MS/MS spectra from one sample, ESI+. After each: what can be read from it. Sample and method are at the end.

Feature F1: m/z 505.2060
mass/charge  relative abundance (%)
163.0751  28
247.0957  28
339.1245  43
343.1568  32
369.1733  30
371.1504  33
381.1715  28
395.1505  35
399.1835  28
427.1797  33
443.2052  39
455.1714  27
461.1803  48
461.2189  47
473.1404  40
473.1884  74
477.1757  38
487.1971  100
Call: No annotation. Eluted at 388 s.

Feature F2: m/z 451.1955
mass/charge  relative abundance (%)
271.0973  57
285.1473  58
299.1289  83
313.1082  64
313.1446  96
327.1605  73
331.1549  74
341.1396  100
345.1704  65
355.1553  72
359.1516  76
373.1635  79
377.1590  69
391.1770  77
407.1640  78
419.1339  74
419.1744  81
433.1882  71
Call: Tentative composition C23H31O9+. This scan alone may not settle the call. Eluted at 401 s.

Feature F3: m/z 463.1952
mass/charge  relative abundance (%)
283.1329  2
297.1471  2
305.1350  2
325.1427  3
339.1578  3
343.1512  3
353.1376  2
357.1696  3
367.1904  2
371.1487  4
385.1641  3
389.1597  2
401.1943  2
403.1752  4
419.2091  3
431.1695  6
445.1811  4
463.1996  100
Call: Losses from the precursor: C6H12O6 to 283.1329. Eluted at 422 s.

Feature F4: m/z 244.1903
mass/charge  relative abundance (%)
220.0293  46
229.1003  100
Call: Ion formula C13H26NO3+; adduct and structure open. This scan alone may not settle the call. Eluted at 393 s.

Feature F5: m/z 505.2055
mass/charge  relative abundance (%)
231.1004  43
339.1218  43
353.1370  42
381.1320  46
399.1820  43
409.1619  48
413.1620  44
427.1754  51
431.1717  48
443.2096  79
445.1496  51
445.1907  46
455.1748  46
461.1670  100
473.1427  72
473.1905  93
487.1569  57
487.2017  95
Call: Tentative composition C26H33O10+. This scan alone may not settle the call. Eluted at 381 s.

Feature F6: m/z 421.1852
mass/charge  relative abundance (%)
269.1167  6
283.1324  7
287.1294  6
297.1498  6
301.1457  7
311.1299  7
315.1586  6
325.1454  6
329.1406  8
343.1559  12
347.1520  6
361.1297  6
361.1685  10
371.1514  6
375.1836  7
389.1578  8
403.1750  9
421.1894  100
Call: Losses from the precursor: H2O to 403.1750, CH4O to 389.1578. Eluted at 400 s.

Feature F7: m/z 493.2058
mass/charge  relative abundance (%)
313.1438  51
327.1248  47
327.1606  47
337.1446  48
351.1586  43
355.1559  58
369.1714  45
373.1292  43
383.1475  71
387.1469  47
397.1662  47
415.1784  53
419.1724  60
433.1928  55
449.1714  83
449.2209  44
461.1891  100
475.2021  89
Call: Tentative composition C25H33O10+. This scan alone may not settle the call. Eluted at 398 s.

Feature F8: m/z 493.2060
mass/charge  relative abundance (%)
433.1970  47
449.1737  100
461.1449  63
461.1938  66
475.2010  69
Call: Tentative composition C25H33O10+. This scan alone may not settle the call. Eluted at 377 s.

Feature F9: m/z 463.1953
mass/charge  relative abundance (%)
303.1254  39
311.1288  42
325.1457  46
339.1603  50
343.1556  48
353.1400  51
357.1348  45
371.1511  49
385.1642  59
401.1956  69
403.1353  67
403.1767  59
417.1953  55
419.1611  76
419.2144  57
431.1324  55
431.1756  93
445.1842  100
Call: Ion formula C24H31O9+; adduct and structure open. This scan alone may not settle the call. Eluted at 389 s.

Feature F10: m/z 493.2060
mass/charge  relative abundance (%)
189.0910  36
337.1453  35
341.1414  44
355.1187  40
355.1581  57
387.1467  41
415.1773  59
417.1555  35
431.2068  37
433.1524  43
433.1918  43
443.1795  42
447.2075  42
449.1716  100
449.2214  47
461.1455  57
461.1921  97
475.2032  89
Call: Tentative composition C25H33O10+. This scan alone may not settle the call. Eluted at 379 s.

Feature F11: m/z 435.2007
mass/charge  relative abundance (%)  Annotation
283.1325  10  C18H19O3+
297.1479  10  C19H21O3+
311.1277  9
315.1223  10  C18H19O5+
325.1432  10  C20H21O4+
329.1385  11
339.1590  10  C21H23O4+ (C2H8O4 lost)
343.1176  10
343.1545  13
357.1336  9
357.1707  14
375.1425  13  C20H23O7+ (C3H8O lost)
375.1802  12  C21H27O6+ (C2H4O2 lost)
391.1726  9  C21H27O7+ (C2H4O lost)
403.1315  12
403.1766  11
417.1943  14
435.2019  100  C23H31O8+ precursor
Call: C23H31O8+; most likely C23H30O8 as [M+H]+. No structure assigned. Eluted at 411 s.

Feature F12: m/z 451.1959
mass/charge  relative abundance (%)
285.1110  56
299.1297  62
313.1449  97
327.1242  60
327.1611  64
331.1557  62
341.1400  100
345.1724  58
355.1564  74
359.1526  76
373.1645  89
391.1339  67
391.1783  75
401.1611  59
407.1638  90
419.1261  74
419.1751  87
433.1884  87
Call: Tentative composition C23H31O9+. This scan alone may not settle the call. Eluted at 391 s.

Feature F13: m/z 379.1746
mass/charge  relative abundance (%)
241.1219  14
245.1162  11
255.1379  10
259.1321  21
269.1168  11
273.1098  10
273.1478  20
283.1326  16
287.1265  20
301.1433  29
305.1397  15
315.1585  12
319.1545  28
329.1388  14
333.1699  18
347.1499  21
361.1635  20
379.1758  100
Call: Formula candidates: C21H23N4O3+, score 0.19. Losses from the precursor: H2O to 361.1635, CH2O2 + H2O to 315.1585. Eluted at 406 s.

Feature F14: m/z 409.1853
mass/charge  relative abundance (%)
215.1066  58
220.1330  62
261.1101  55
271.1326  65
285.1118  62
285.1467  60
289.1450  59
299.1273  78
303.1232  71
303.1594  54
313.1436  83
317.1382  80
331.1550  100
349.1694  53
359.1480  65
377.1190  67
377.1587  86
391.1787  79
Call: C21H29O8+; most likely C21H28O8 as [M+H]+. No structure assigned. Eluted at 383 s.

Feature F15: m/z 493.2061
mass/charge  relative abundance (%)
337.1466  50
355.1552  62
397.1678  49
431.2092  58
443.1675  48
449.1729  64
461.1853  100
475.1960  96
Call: Ion formula C25H33O10+; adduct and structure open. This scan alone may not settle the call. Eluted at 399 s.

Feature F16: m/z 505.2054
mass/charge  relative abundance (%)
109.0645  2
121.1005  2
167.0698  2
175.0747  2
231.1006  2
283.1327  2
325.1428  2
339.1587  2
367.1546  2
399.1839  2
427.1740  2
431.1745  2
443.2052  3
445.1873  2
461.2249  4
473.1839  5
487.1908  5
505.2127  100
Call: Losses from the precursor: C6H12O6 to 325.1428. By mass alone: 121.1005 C9H13+, 109.0645 C7H9O+. Eluted at 405 s.

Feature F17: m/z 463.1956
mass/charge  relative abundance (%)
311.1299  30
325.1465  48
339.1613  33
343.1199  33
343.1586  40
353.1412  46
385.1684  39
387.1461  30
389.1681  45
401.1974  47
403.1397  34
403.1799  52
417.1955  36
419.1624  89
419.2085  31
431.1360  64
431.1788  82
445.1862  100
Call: Ion formula C24H31O9+; adduct and structure open. This scan alone may not settle the call. Eluted at 379 s.

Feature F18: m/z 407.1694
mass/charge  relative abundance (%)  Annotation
255.1025  5
269.1164  7  C17H17O3+
283.1326  5  C18H19O3+
287.1268  8  C17H19O4+
297.1111  6  C18H17O4+
301.1425  9  C18H21O4+
311.1266  5  C19H19O4+ (C2H8O4 lost)
315.1219  9  C18H19O5+ (C3H8O3 lost)
315.1583  5  C19H23O4+ (C2H4O4 lost)
329.1378  13  C19H21O5+ (C2H6O3 lost)
343.1537  5  C20H23O5+ (CH2O2 + H2O lost)
347.1496  11
357.1322  6  C20H21O6+ (CH6O2 lost)
361.1648  6
363.1409  5  C19H23O7+ (C2H4O lost)
375.1449  10
389.1572  8  C21H25O7+ (H2O lost)
407.1695  100  C21H27O8+ precursor
Call: C21H27O8+; most likely C21H26O8 as [M+H]+. No structure assigned. Eluted at 378 s.

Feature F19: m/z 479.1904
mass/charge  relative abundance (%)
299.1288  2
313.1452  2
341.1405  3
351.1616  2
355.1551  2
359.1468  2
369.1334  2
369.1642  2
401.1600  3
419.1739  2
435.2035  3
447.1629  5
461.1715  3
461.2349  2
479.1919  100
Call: Tentative composition C24H31O10+. Eluted at 401 s.

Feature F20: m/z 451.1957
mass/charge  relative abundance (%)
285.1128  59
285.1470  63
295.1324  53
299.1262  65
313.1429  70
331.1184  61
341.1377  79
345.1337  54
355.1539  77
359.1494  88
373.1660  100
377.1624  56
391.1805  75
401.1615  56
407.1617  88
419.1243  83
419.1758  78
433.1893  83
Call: Tentative composition C23H31O9+. This scan alone may not settle the call. Eluted at 390 s.

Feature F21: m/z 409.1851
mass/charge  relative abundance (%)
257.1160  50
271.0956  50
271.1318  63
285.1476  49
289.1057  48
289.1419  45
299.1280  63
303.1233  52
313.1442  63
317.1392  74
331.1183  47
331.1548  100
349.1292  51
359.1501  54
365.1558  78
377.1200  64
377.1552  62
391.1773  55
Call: Tentative composition C21H29O8+. This scan alone may not settle the call. Eluted at 388 s.

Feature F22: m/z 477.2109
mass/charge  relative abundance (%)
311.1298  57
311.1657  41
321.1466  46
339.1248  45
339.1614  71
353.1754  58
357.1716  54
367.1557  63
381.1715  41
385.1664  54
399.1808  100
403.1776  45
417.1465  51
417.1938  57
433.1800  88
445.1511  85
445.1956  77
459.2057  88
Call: Ion formula C25H33O9+; adduct and structure open. This scan alone may not settle the call. Eluted at 415 s.

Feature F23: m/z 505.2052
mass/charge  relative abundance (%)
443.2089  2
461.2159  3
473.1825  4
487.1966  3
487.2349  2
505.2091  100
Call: Tentative composition C26H33O10+. This scan alone may not settle the call. Eluted at 417 s.

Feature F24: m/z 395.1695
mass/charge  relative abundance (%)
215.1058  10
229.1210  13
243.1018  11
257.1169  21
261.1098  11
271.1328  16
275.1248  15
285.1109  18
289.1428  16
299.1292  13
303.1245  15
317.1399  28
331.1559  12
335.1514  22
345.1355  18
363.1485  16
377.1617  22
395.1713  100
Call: Losses from the precursor: C6H12O6 to 215.1058. Eluted at 377 s.

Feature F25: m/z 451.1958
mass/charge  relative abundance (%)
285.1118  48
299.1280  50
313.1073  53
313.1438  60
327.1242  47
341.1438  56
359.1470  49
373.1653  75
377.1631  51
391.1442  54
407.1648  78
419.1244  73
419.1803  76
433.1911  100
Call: Ion formula C23H31O9+; adduct and structure open. This scan alone may not settle the call. Eluted at 378 s.

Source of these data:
Source given for the study: environmental samples
Acquired on: Q Exactive
Setting: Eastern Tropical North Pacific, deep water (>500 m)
Material: deep seawater dissolved organic matter
Data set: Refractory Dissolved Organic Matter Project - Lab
Tags: dissolved organic matter
Accession: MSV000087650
